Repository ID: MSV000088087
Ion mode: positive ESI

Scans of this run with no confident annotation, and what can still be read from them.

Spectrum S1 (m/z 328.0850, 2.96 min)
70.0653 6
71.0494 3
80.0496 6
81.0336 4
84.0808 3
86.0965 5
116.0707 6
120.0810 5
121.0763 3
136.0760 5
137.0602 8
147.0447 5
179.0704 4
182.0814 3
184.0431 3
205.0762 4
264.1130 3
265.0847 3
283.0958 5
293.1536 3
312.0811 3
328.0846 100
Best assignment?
Ion formula C14H18NO6S+; adduct and structure open. Likely class: Stilbenes. A better scan would help confirm this. (p = 0.94).
Peak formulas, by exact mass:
  71.0494 C4H7O+
  81.0336 C5H5O+
  137.0602 C8H9O2+
  147.0447 C9H7O2+
  179.0704 C10H11O3+
  182.0814 C9H12NO3+
  184.0431 C8H10NO2S+
  328.0846 C14H18NO6S+ (precursor)

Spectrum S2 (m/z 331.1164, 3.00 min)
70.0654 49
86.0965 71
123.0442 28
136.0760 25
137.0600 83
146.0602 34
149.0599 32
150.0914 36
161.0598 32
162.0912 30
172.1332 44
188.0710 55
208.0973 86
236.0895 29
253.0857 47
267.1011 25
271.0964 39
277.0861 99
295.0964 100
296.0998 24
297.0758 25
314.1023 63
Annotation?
Precursor loses 2 H2O to 295.0964, 3 H2O to 277.0861, C2H4O2 to 271.0964, CH2O2 + H2O to 267.1011. Small ions: 172.1332 C9H18NO2+, 162.0912 C10H12NO+, 150.0914 C9H12NO+, 137.0600 C8H9O2+, 136.0760 C8H10NO+, 123.0442 C7H7O2+, 86.0965 C5H12N+, 70.0654 C4H8N+.

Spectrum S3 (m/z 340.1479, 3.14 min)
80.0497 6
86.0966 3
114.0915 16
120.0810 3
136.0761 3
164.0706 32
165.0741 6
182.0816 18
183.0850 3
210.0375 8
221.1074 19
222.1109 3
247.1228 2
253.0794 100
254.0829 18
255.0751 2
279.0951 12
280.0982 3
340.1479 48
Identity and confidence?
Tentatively Quetiapine Hydroxy Impurity, OCCN1CCN(C2=Nc3ccccc3Sc3ccccc32)CC1 (C19H21N3OS, [M+H]+). Likely class: Benzothiazepines. (p = 0.65).
Peak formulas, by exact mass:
  80.0497 C5H6N+
  114.0915 C6H12NO+
  210.0375 C13H8NS+
  221.1074 C15H13N2+
  253.0794 C15H13N2S+ (C4H9NO lost)
  279.0951 C17H15N2S+ (C2H7NO lost)
  340.1479 C19H22N3OS+ (precursor)
Candidates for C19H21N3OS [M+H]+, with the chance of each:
  Quetiapine Hydroxy Impurity, OCCN1CCN(C2=Nc3ccccc3Sc3ccccc32)CC1 0.65
  [CH2-][S+]1C2=C(C=C=C2)C(N2CCN(CCO)CC2)=Nc2ccccc21 (in silico) 0.03
  something else 0.32

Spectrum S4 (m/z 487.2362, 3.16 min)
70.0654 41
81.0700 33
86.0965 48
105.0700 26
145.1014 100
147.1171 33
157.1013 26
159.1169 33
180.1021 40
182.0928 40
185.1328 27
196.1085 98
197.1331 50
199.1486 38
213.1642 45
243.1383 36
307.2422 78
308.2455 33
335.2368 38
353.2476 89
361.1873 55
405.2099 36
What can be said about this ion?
Small ions: 159.1169 C12H15+, 157.1013 C12H13+, 147.1171 C11H15+, 145.1014 C11H13+, 105.0700 C8H9+, 86.0965 C5H12N+, 81.0700 C6H9+, 70.0654 C4H8N+.

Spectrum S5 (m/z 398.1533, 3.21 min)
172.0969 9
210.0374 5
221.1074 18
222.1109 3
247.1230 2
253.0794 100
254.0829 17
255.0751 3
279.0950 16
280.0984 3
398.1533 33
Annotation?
[M+H]+ of C21H23N3O3S, probably O=C(O)COCCN1CCN(C2=Nc3ccccc3Sc3ccccc32)CC1. Likely class: Benzothiazepines. (p = 0.74).
Peak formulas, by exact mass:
  172.0969 C8H14NO3+
  210.0374 C13H8NS+ (*C1=Nc2ccccc2Sc2ccccc21)
  221.1074 C15H13N2+
  253.0794 C15H13N2S+
  279.0950 C17H15N2S+
  398.1533 C21H24N3O3S+ (precursor)
Candidates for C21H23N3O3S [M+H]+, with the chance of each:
  O=C(O)COCCN1CCN(C2=Nc3ccccc3Sc3ccccc32)CC1 0.74
  something else 0.26

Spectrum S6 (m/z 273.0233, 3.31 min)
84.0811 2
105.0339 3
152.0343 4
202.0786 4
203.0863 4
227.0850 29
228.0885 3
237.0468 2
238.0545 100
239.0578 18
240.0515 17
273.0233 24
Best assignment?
Tentative composition C16H11Cl2+. (p = 0.66).
Peak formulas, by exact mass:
  238.0545 C16H11Cl+•
  273.0233 C16H11Cl2+ (precursor)

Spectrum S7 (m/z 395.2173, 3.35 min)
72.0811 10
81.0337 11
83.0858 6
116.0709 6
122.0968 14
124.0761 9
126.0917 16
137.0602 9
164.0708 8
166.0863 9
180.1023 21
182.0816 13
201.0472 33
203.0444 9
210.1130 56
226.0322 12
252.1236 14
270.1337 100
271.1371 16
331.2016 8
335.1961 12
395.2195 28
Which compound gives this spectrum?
Precursor loses C2H4O2 to 335.1961. Small ions: 137.0602 C8H9O2+, 126.0917 C7H12NO+, 124.0761 C7H10NO+, 122.0968 C8H12N+, 116.0709 C5H10NO2+, 83.0858 C6H11+, 81.0337 C5H5O+, 72.0811 C4H10N+.

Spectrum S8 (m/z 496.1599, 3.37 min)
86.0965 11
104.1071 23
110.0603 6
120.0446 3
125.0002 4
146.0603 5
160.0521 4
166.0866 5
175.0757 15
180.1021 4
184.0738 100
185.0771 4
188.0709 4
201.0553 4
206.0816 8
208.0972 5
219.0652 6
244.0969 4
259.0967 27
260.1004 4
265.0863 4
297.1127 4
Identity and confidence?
Formula candidates: C26H26NO9+, score 0.79. If C26H26NO9+: assigned ions: 259.0967 C15H15O4+, 244.0969 C14H14NO3+, 219.0652 C12H11O4+, 208.0972 C11H14NO3+, 206.0816 C11H12NO3+, 201.0553 C12H9O3+, 175.0757 C11H11O2+, 166.0866 C9H12NO2+, 146.0603 C9H8NO+, 110.0603 C6H8NO+, 104.1071 C5H14NO+, 86.0965 C5H12N+.

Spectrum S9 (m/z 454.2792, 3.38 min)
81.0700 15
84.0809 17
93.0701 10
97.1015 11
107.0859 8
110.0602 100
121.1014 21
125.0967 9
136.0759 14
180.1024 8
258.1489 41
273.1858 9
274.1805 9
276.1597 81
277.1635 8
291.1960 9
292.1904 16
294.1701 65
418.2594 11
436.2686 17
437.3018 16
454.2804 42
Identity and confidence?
Formula candidates: C24H40NO7+, score 0.84. If C24H40NO7+: main product ions: 436.2686 C24H38NO6+, 418.2594 C24H36NO5+, 294.1701 C16H24NO4+, 292.1904 C17H26NO3+, 291.1960 C18H27O3+, 276.1597 C16H22NO3+, 274.1805 C17H24NO2+, 273.1858 C18H25O2+, 180.1024 C10H14NO2+, 136.0759 C8H10NO+, 125.0967 C8H13O+, 121.1014 C9H13+, 110.0602 C6H8NO+, 107.0859 C8H11+, 97.1015 C7H13+, 93.0701 C7H9+, 84.0809 C5H10N+, 81.0700 C6H9+. Precursor loses H2O to 436.2686, 2 H2O to 418.2594.

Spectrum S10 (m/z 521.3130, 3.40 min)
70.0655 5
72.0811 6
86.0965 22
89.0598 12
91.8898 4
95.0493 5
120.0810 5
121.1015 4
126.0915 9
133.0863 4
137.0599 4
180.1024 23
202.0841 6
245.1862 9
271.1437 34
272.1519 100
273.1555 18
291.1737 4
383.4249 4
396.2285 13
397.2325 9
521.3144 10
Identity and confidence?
Small ions: 126.0915 C7H12NO+, 89.0598 C4H9O2+, 86.0965 C5H12N+, 72.0811 C4H10N+.

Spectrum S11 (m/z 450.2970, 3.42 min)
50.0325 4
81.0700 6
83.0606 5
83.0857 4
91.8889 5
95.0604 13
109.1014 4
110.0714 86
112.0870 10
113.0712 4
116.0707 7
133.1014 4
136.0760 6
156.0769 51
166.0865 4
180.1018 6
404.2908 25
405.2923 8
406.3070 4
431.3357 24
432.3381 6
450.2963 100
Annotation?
Likely formula C24H39N3O5 ([M+H]+, ion C24H40N3O5+). A better scan would help confirm this. (p = 0.80).
Peak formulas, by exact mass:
  81.0700 C6H9+
  83.0606 C4H7N2+
  83.0857 C6H11+
  95.0604 C5H7N2+
  109.1014 C8H13+
  110.0714 C5H8N3+
  112.0870 C5H10N3+
  113.0712 C5H9N2O+
  116.0707 C5H10NO2+
  133.1014 C10H13+
  136.0760 C8H10NO+
  156.0769 C6H10N3O2+
  166.0865 C9H12NO2+
  180.1018 C10H14NO2+
  404.2908 C23H38N3O3+ (CH2O2 lost)
  406.3070 C23H40N3O3+ (CO2 lost)
  450.2963 C24H40N3O5+ (precursor)

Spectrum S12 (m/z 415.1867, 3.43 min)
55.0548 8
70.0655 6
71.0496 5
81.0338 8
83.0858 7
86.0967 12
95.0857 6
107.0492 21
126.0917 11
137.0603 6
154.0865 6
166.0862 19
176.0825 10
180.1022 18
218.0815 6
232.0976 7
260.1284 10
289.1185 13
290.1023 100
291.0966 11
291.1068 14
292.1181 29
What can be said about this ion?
Tentative composition C22H27N2O6+. (p = 0.61).
Peak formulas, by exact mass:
  55.0548 C4H7+
  70.0655 C4H8N+
  71.0496 C4H7O+
  81.0338 C5H5O+
  83.0858 C6H11+
  86.0967 C5H12N+
  95.0857 C7H11+
  107.0492 C7H7O+
  126.0917 C7H12NO+
  137.0603 C8H9O2+
  154.0865 C8H12NO2+
  166.0862 C9H12NO2+
  180.1022 C10H14NO2+
  218.0815 C12H12NO3+
  232.0976 C13H14NO3+
  260.1284 C15H18NO3+
  289.1185 C15H17N2O4+
  290.1023 C15H16NO5+
  292.1181 C15H18NO5+

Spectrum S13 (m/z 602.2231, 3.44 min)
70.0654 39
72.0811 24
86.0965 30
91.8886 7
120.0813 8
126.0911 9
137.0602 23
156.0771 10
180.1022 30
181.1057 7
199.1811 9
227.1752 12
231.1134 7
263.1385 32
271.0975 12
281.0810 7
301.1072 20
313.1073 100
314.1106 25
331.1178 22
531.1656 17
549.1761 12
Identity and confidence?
Tentative composition C30H36NO12+. A better scan would help confirm this. (p = 0.78).
Peak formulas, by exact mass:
  137.0602 C8H9O2+
  180.1022 C10H14NO2+
  271.0975 C16H15O4+
  281.0810 C17H13O4+
  301.1072 C17H17O5+
  313.1073 C18H17O5+
  331.1178 C18H19O6+
  531.1656 C30H27O9+ (H9NO3 lost)
  549.1761 C30H29O10+ (2 H2O + NH3 lost)

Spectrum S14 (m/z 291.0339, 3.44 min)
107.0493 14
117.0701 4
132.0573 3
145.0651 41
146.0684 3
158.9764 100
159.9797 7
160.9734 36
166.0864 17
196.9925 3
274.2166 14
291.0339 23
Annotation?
Tentative composition C16H13Cl2O+. (p = 0.89).
Peak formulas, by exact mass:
  107.0493 C7H7O+
  117.0701 C9H9+
  145.0651 C10H9O+
  158.9764 C7H5Cl2+
  291.0339 C16H13Cl2O+ (precursor)

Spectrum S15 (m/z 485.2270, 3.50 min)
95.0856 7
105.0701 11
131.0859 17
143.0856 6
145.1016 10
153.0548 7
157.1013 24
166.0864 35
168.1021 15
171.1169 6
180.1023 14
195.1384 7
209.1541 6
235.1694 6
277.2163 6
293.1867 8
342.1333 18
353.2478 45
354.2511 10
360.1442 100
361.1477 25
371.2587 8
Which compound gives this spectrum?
Small ions: 171.1169 C13H15+, 157.1013 C12H13+, 153.0548 C8H9O3+, 145.1016 C11H13+, 143.0856 C11H11+, 131.0859 C10H11+, 105.0701 C8H9+, 95.0856 C7H11+.

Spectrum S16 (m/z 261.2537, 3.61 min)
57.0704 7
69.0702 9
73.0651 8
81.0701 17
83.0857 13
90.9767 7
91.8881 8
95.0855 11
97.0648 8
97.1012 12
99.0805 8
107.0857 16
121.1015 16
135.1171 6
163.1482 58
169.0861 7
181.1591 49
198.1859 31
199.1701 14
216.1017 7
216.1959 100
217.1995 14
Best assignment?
Tentative composition C14H33N2O2+. (p = 0.53).
Peak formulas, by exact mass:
  57.0704 C4H9+
  69.0702 C5H9+
  73.0651 C4H9O+
  81.0701 C6H9+
  83.0857 C6H11+
  95.0855 C7H11+
  97.0648 C6H9O+
  97.1012 C7H13+
  99.0805 C6H11O+
  107.0857 C8H11+
  121.1015 C9H13+
  135.1171 C10H15+
  198.1859 C12H24NO+ (C2H9NO lost)
  216.1959 C12H26NO2+ (C2H7N lost)

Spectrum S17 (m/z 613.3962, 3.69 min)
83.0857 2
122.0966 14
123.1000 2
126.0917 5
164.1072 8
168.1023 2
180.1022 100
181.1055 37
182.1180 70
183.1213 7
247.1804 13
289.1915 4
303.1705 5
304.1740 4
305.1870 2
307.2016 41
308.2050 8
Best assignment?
Formula candidates: C34H53N4O6+, score 0.17. Small ions: 164.1072 C10H14NO+, 126.0917 C7H12NO+, 122.0966 C8H12N+.

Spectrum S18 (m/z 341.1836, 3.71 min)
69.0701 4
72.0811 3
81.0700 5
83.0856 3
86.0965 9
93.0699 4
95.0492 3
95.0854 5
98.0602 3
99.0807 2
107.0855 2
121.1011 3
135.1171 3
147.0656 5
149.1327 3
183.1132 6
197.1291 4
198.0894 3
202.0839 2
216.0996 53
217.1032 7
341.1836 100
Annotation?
Likely formula C18H26N2O3 ([M+Na]+, ion C18H26N2NaO3+). (p = 0.79).
Peak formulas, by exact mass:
  69.0701 C5H9+
  72.0811 C4H10N+
  81.0700 C6H9+
  83.0856 C6H11+
  86.0965 C5H12N+
  93.0699 C7H9+
  95.0492 C6H7O+
  95.0854 C7H11+
  98.0602 C5H8NO+
  99.0807 C6H11O+
  107.0855 C8H11+
  121.1011 C9H13+
  135.1171 C10H15+
  149.1327 C11H17+
  183.1132 C9H15N2O2+
  197.1291 C10H17N2O2+
  198.0894 C11H13NNaO+
  202.0839 C10H13NNaO2+
  216.0996 C11H15NNaO2+
  341.1836 C18H26N2NaO3+ (precursor)

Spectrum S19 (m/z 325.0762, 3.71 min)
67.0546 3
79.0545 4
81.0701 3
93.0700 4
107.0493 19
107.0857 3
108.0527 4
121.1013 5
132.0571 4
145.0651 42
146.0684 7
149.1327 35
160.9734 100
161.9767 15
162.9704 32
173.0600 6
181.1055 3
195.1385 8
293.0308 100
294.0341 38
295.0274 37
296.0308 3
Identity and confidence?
Small ions: 107.0493 C7H7O+.

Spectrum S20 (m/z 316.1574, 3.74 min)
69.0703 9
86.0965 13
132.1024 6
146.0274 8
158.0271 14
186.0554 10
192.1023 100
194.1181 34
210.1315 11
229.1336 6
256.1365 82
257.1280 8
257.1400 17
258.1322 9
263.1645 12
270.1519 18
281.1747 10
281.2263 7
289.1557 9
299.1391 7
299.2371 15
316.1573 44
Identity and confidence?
Formula candidates: C15H26NO4S+, score 0.77. The first would be C15H25NO4S as [M+H]+. If C15H26NO4S+: fragments: 270.1519 C14H24NO2S+, 256.1365 C13H22NO2S+, 210.1315 C12H20NS+, 194.1181 C11H16NO2+, 192.1023 C11H14NO2+, 158.0271 C6H8NO2S+, 146.0274 C5H8NO2S+, 132.1024 C6H14NO2+, 86.0965 C5H12N+, 69.0703 C5H9+. Precursor loses CH2O2 to 270.1519, C2H4O2 to 256.1365.

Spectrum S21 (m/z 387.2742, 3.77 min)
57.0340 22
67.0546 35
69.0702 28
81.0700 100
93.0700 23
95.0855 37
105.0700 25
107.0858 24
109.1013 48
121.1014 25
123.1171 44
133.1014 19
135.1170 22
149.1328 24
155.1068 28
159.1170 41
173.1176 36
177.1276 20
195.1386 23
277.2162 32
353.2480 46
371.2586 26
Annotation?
Likely formula C21H38O6 ([M+H]+, ion C21H39O6+). (p = 0.86).
Peak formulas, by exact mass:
  57.0340 C3H5O+
  67.0546 C5H7+
  69.0702 C5H9+
  81.0700 C6H9+
  93.0700 C7H9+
  95.0855 C7H11+
  105.0700 C8H9+
  107.0858 C8H11+
  109.1013 C8H13+
  121.1014 C9H13+
  123.1171 C9H15+
  133.1014 C10H13+
  135.1170 C10H15+
  149.1328 C11H17+
  155.1068 C9H15O2+
  159.1170 C12H15+
  173.1176 C9H17O3+
  177.1276 C12H17O+
  195.1386 C12H19O2+
  277.2162 C18H29O2+

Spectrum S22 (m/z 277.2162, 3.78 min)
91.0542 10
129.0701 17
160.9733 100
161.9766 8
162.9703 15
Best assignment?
Ion formula C18H29O2+; adduct and structure open. A better scan would help confirm this. Much of the strong signal is not assigned to this ion.
